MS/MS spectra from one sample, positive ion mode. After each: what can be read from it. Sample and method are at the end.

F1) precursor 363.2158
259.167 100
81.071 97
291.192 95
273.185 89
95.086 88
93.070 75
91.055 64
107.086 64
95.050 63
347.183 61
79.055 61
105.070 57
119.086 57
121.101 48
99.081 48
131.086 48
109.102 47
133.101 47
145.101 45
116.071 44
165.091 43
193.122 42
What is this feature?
Fragments with one fitting formula: 107.086 C8H11+, 95.086 C7H11+, 95.050 C6H7O+, 93.070 C7H9+, 91.055 C7H7+. Often a marker: 91.055 (benzyl or tropylium); isomers are possible. Retention 10.2 min.

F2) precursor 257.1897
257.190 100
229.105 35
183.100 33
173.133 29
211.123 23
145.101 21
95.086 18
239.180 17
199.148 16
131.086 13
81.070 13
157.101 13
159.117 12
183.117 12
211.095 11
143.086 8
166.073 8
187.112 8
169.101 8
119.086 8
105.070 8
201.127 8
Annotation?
Main product ions: 239.180 C18H23+, 199.148 C15H19+, 173.133 C13H17+, 145.101 C11H13+, 131.086 C10H11+, 95.086 C7H11+. Ion formula probably C18H25O+. Confidence 0.78. Retention 10.2 min.
Possible structures for C18H26O2 [M+H-H2O]+ (probability): CC(=O)C=CC=C(C)C=CC1=C(C)C(O)CCC1(C)C (0.12); not listed (0.88)

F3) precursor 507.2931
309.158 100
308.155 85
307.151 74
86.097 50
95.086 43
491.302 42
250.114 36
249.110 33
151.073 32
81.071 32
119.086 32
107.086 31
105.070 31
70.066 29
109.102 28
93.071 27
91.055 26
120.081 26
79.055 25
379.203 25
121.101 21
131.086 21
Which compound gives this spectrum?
Fragments with one fitting formula: 119.086 C9H11+, 109.102 C8H13+, 107.086 C8H11+, 105.070 C8H9+, 95.086 C7H11+. Retention 10.3 min.

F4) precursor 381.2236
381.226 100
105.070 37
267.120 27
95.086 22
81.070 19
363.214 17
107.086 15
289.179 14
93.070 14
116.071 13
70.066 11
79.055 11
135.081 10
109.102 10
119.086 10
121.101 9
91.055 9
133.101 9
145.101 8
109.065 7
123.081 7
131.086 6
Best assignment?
Mass differences fit H2O to 363.214. Fragments with one fitting formula: 116.071 C5H10NO2+, 107.086 C8H11+, 105.070 C8H9+, 95.086 C7H11+, 93.070 C7H9+. Retention 10.3 min.

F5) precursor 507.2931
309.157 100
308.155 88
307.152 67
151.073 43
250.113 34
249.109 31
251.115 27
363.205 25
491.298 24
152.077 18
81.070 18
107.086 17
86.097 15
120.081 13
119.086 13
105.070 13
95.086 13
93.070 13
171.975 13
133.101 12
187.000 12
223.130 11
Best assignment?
Fragments with one fitting formula: 119.086 C9H11+, 107.086 C8H11+, 105.070 C8H9+, 93.070 C7H9+, 86.097 C5H12N+. Retention 10.3 min.

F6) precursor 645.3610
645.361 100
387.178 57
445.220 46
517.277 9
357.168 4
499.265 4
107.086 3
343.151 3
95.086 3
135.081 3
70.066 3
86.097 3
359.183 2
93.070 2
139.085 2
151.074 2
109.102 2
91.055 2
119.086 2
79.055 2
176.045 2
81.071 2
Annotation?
Fragments with one fitting formula: 135.081 C9H11O+, 107.086 C8H11+. Retention 10.4 min.

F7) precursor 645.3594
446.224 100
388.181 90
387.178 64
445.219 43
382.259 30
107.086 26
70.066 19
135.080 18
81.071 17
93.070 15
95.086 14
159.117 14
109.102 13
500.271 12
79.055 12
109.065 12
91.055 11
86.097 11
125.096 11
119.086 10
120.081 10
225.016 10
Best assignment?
Fragments with one fitting formula: 159.117 C12H15+, 135.080 C9H11O+, 107.086 C8H11+, 95.086 C7H11+, 93.070 C7H9+. Retention 10.4 min.

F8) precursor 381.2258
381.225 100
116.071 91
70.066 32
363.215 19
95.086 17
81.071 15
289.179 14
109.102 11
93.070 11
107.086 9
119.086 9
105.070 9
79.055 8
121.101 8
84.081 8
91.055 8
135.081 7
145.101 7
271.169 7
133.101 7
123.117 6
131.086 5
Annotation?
Mass differences fit H2O to 363.215. Fragments with one fitting formula: 116.071 C5H10NO2+, 109.102 C8H13+, 107.086 C8H11+, 95.086 C7H11+, 93.070 C7H9+. Retention 10.4 min.

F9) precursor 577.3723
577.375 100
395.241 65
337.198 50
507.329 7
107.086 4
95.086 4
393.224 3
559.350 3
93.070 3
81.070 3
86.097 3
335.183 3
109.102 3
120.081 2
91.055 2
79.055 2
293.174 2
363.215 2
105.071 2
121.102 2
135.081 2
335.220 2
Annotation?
Fragments with one fitting formula: 107.086 C8H11+, 95.086 C7H11+. Retention 10.6 min.

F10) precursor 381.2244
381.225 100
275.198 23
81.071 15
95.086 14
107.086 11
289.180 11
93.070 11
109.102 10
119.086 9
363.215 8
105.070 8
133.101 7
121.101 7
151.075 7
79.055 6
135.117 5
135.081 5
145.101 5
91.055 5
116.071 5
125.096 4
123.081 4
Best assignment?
Mass differences fit H2O to 363.215. Fragments with one fitting formula: 119.086 C9H11+, 109.102 C8H13+, 107.086 C8H11+, 95.086 C7H11+, 93.070 C7H9+. Retention 10.6 min.

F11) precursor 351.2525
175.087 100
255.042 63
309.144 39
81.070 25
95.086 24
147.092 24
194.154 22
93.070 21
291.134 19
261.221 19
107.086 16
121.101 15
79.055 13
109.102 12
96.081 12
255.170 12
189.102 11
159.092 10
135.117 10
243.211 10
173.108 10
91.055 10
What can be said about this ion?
Composition C21H35O4+; not identified further. This scan alone may not settle the call. Much of the strong signal is not assigned to this ion. Retention 10.6 min.

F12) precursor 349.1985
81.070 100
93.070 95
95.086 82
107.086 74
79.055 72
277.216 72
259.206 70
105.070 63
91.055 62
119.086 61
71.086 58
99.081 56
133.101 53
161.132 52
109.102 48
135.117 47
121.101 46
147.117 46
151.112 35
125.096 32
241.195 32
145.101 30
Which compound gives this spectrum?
Ion formula probably C18H30NaO5+. This spectrum alone may not be enough to confirm it. Confidence 0.73. Retention 10.6 min.

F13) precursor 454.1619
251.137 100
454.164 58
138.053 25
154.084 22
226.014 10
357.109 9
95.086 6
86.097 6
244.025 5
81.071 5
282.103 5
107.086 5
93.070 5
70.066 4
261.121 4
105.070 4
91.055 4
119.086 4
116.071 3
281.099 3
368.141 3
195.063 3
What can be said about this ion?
C18H29N3NaO7S+; most likely C18H29N3O7S as [M+Na]+. No structure assigned. This scan alone may not settle the call. Confidence 0.71. Retention 10.7 min.

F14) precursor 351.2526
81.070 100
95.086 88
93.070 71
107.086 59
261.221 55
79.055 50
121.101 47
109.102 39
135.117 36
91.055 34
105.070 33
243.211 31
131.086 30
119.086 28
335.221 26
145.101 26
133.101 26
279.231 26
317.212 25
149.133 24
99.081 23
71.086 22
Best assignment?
Fragments with one fitting formula: 121.101 C9H13+, 109.102 C8H13+, 107.086 C8H11+, 95.086 C7H11+, 93.070 C7H9+. Retention 10.8 min.

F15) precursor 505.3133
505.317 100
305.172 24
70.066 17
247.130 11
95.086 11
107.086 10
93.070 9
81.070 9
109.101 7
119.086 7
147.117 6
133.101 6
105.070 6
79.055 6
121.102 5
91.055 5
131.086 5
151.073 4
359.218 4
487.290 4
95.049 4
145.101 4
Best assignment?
Fragments with one fitting formula: 109.101 C8H13+, 107.086 C8H11+, 95.086 C7H11+, 93.070 C7H9+, 81.070 C6H9+. Retention 10.8 min.

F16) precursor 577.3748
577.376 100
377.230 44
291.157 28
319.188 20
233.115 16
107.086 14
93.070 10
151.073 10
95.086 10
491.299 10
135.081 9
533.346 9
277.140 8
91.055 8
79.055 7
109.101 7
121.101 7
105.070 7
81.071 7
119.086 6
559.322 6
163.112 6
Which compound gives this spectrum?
Fragments with one fitting formula: 135.081 C9H11O+, 107.086 C8H11+, 95.086 C7H11+, 93.070 C7H9+, 91.055 C7H7+. Often a marker: 91.055 (benzyl or tropylium); isomers are possible. Retention 10.8 min.

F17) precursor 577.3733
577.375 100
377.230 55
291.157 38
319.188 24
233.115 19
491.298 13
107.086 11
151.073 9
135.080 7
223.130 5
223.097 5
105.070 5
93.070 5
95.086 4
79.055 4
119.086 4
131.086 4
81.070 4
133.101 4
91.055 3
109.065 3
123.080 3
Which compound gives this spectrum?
Fragments with one fitting formula: 135.080 C9H11O+, 107.086 C8H11+, 105.070 C8H9+, 95.086 C7H11+, 93.070 C7H9+. Retention 10.8 min.

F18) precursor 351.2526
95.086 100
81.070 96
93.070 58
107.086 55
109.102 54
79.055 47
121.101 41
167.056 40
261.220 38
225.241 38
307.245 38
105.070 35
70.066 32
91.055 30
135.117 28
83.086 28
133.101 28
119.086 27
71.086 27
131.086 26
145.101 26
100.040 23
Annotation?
Fragments with one fitting formula: 121.101 C9H13+, 109.102 C8H13+, 107.086 C8H11+, 95.086 C7H11+, 93.070 C7H9+. Retention 10.9 min.

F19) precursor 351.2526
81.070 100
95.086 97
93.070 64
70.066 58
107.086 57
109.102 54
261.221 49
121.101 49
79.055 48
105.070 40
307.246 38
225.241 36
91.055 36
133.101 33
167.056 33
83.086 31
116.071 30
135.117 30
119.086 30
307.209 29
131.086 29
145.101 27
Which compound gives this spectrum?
Fragments with one fitting formula: 121.101 C9H13+, 109.102 C8H13+, 107.086 C8H11+, 95.086 C7H11+, 93.070 C7H9+. Retention 10.9 min.

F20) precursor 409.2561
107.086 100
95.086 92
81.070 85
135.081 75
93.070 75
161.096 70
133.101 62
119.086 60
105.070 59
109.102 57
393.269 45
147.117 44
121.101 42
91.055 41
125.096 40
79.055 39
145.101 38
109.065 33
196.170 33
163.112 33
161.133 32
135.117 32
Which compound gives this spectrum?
Fragments with one fitting formula: 135.081 C9H11O+, 107.086 C8H11+, 95.086 C7H11+, 93.070 C7H9+, 81.070 C6H9+. Retention 11.0 min.

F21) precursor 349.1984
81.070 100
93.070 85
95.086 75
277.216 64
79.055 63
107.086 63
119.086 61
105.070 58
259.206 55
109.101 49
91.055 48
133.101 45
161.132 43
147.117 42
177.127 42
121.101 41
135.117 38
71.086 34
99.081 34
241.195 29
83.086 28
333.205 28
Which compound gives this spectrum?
Fragments with one fitting formula: 119.086 C9H11+, 107.086 C8H11+, 105.070 C8H9+, 95.086 C7H11+, 93.070 C7H9+. Retention 11.0 min.

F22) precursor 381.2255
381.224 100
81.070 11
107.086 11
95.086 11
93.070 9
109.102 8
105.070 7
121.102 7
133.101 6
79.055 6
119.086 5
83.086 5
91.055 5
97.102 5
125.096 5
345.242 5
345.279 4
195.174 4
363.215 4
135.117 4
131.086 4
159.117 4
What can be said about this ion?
Mass differences fit H2O to 363.215. Fragments with one fitting formula: 109.102 C8H13+, 107.086 C8H11+, 105.070 C8H9+, 95.086 C7H11+, 93.070 C7H9+. Retention 11.1 min.

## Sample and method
Source: Streptomyces clavuligerus
Study design: Streptomyces clavuligerus wild type and strains overexpressing frr, rpsL or rpsL variants (K88E, L90K, R94G) were grown on solid media and extracted with methanol or ethyl acetate. Untargeted LC-MS/MS and molecular networking were used to find specialized metabolites, including ones from silent gene clusters.
Sample metadata: genotype: wild type; strain: ATCC 27064
Project: Streptomyces clavuligerus Lab
Repository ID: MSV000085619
